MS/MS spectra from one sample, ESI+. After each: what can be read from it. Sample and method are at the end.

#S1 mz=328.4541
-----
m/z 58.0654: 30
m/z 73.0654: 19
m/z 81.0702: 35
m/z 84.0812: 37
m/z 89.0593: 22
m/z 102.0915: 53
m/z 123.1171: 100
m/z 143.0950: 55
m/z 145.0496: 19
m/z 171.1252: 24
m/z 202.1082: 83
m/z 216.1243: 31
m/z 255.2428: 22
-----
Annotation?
Unknown. The spectrum may be mixed. RT 231 s. Energy setting: 30.

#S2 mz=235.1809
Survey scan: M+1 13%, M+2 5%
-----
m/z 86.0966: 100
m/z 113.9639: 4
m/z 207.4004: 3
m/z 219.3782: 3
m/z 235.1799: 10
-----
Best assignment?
Likely formula C14H22N2O ([M+H]+, ion C14H23N2O+). This scan alone may not settle the call. RT 221 s. Energy setting: 30.
Annotated peaks: 86.0966 C5H12N+ loss of C9H11NO | 235.1799 C14H23N2O+ (precursor)

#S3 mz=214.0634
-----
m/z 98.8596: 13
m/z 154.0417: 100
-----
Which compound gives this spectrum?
Likely formula C10H12ClNO2 ([M+H]+, ion C10H13ClNO2+). This scan alone may not settle the call. RT 231 s. Energy setting: 30.
Annotated peaks: 154.0417 C8H9ClN+ loss of C2H4O2

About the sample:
Organism: Chryseobacterium timonianum
Acquired on: Thermo Orbitrap Exploris 120
Group: psychrophile
Method: positive ion mode
Strain: isolate G5
Material: sterilized milk culture
Treatment: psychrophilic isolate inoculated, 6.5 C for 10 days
Sample: chromatography: Reversed phase; ACQUITY UPLC HSS T3 (150 x 2.1mm,1.8um)
Project: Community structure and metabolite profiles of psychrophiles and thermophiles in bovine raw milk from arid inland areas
